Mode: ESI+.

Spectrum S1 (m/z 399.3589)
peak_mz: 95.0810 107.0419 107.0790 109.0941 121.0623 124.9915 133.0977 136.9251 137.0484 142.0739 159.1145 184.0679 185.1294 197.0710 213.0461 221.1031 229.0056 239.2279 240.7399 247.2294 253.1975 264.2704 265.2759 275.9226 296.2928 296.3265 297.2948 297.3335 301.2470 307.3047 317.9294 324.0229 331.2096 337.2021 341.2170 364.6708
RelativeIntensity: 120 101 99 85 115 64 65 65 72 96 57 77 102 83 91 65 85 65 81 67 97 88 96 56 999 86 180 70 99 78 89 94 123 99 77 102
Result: Tentative composition C23H47N2O3+. Confidence 0.55. tR 403 s.
Fragment ions: 133.0977 C5H13N2O2+ | 185.1294 C9H17N2O2+ | 296.2928 C19H38NO+ (loss of C4H9NO2) | 301.2470 C16H33N2O3+ (loss of C7H14)
Chance of each structure for C23H46N2O3 [M+H]+: pendecamaine, CCCCCCCCCCCCCCCC(=O)NCCC[N+](C)(C)CC(=O)[O-], p=0.49 | none of these, p=0.51

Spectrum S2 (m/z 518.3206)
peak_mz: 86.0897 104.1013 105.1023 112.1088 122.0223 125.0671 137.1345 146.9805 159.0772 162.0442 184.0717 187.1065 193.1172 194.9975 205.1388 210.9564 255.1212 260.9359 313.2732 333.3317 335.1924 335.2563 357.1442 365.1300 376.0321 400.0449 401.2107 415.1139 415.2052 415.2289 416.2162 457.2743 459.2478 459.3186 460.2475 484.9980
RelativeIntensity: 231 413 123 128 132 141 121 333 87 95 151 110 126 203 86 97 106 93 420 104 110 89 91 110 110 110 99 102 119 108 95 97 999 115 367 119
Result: A weak lead: LPC 16:0, C24H50NO7P, [M+Na]+. tR 404 s.

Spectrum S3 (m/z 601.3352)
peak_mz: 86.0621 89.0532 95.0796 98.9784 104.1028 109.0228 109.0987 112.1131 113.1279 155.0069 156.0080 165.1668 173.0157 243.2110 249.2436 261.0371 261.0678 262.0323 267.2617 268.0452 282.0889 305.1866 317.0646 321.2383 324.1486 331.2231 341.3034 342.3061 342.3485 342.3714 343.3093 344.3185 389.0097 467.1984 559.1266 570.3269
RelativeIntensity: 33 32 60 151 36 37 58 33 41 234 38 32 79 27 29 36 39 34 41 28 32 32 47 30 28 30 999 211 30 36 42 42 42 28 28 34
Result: Likely the lipid LPI 18:0 (C27H53O12P, [M+H]+). Confidence 0.71. tR 427 s.
Fragment ions: 341.3034 C21H41O3+

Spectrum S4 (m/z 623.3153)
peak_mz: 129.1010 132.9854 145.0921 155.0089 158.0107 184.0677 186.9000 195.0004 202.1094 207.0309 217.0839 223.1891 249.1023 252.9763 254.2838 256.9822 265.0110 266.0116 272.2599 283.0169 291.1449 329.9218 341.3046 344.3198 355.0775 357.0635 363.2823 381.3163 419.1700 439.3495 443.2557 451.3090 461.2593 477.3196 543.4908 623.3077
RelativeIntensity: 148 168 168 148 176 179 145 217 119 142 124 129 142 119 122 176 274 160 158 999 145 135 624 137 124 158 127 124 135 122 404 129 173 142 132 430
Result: Mass differences fit C6H10O5 to 461.2593. tR 429 s.

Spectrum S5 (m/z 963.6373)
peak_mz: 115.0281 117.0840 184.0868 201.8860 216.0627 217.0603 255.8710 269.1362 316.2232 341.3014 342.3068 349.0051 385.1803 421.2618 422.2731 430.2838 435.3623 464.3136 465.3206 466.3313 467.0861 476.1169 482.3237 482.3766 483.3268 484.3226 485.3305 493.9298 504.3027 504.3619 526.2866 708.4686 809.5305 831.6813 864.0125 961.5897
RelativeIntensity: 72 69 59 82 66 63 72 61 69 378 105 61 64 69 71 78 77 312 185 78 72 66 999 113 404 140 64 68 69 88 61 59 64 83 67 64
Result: Tentative composition C46H97N2O14P2+. This scan alone may not settle the call. Confidence 0.69. tR 441 s.
Fragment ions: 216.0627 C5H15NO6P+ | 269.1362 C14H21O5+ | 341.3014 C21H41O3+

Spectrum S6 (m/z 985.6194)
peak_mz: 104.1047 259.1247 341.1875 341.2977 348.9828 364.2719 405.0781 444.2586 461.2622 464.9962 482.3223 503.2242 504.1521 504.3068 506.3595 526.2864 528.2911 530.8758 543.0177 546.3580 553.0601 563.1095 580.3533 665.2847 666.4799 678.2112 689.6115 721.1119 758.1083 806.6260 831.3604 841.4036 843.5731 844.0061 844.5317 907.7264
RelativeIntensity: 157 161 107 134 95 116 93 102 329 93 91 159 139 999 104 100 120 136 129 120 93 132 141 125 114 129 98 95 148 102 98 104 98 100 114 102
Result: Tentative composition C46H96N2NaO14P2+. This scan alone may not settle the call. Confidence 0.69. tR 442 s.

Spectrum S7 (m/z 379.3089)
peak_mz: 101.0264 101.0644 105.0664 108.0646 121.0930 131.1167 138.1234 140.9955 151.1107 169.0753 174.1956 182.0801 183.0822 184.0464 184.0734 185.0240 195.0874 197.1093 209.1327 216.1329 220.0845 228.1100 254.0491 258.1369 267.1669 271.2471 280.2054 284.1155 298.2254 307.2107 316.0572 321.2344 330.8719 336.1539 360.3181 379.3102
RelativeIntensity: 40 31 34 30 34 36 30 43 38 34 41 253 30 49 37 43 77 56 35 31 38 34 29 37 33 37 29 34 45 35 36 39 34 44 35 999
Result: Tentative composition C24H40N2Na+. This scan alone may not settle the call. tR 475 s.

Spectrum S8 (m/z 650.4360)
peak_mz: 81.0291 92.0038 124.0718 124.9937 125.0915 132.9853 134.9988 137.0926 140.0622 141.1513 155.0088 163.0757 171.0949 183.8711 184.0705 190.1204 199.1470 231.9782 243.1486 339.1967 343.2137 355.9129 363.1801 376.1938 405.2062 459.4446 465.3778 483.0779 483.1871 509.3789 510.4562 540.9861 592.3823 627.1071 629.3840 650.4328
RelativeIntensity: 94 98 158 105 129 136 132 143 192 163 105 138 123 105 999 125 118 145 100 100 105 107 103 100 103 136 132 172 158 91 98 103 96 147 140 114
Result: Tentative composition C33H65NO9P+. This scan alone may not settle the call. tR 478 s.

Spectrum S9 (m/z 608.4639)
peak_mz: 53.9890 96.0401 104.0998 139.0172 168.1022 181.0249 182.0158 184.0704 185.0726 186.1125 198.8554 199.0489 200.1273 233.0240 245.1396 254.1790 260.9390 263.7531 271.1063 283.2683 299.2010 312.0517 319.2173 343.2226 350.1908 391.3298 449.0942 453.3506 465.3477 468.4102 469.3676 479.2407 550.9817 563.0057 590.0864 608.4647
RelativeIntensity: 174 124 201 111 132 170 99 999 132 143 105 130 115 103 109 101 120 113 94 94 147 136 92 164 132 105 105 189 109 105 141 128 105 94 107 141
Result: Tentative composition C32H67NO7P+. tR 478 s.

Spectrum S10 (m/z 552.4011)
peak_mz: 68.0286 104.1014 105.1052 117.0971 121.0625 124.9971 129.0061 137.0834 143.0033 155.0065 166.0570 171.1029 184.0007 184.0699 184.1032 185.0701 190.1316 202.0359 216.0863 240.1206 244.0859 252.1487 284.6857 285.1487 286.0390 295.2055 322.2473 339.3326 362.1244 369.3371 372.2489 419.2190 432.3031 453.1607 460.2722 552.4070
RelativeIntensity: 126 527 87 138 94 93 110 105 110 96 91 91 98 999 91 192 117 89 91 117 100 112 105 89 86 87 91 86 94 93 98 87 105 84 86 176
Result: Composition C28H59NO7P+; not identified further. tR 490 s.

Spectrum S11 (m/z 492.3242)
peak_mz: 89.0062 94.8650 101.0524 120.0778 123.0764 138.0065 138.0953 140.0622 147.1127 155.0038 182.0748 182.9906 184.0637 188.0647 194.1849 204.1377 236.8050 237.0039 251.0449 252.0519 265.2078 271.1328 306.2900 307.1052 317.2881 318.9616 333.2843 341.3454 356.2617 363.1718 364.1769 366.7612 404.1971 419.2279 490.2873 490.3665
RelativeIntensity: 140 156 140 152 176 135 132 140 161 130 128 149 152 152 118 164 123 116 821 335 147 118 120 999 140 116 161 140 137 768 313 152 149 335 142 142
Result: Tentative composition C28H47NO4P+. Another ion of the same compound would help confirm this. tR 498 s.

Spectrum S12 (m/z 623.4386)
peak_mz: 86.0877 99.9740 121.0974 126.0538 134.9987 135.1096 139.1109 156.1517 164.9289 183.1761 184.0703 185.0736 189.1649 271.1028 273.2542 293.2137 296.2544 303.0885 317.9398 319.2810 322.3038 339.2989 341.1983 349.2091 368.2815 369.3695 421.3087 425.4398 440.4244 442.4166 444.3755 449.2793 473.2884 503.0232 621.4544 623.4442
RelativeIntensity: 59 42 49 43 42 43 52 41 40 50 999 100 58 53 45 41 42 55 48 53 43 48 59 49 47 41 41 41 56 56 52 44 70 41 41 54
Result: Tentative composition C31H64N2O8P+. This scan alone may not settle the call. tR 508 s.

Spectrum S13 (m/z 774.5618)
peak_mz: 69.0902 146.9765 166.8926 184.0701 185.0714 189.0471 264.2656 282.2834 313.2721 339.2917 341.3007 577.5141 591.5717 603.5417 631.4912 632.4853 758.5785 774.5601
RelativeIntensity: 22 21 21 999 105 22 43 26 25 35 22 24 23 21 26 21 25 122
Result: Tentative composition C42H81NO9P+. This scan alone may not settle the call. tR 510 s.

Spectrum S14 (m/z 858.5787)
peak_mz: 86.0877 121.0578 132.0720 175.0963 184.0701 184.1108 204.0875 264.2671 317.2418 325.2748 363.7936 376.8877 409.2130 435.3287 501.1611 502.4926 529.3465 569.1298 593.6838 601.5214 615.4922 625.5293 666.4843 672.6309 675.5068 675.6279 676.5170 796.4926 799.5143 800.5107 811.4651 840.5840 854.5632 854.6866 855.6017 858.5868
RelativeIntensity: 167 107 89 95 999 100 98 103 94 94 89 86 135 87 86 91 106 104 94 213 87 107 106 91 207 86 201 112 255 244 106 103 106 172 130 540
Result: Tentative composition C46H85NO11P+. This scan alone may not settle the call. tR 512 s.

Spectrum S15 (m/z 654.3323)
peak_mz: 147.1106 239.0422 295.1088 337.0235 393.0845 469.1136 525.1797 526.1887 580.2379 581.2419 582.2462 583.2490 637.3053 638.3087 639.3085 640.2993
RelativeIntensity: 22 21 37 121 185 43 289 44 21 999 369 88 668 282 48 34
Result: Tentative composition C33H54NO8P2+. The call may need more than this one scan. Confidence 0.62. tR 519 s.
Fragment ions: 393.0845 C15H23O8P2+ | 469.1136 C21H27O8P2+ (loss of C12H27N) | 525.1797 C25H35O8P2+ (loss of C8H19N) | 581.2419 C29H43O8P2+ (loss of C4H11N) | 637.3053 C33H51O8P2+ (loss of NH3)
Chance of each structure for C33H50O8P2 [M+NH4]+: CC(C)(C)c1ccc(OP2(=O)OCC3(CO2)COP(=O)(Oc2ccc(C(C)(C)C)cc2C(C)(C)C)OC3)c(C(C)(C)C)c1, p=0.30 | none of these, p=0.70

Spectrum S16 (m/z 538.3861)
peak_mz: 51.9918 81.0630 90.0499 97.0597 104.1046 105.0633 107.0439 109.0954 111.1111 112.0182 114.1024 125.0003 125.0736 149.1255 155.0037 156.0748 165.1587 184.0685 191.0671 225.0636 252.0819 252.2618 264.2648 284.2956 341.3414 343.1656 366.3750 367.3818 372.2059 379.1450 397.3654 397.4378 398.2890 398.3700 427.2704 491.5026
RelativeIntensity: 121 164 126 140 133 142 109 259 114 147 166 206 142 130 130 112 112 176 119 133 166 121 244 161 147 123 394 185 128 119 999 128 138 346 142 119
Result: Tentative composition C27H57NO7P+. tR 523 s.

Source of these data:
Study organism: Homo sapiens
Instrument: maXis
Preparation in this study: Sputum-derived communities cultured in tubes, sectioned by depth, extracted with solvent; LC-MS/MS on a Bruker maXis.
Run details: material: sputum culture section; treatment: untreated
Study: 3D WinCF Tubes
Repository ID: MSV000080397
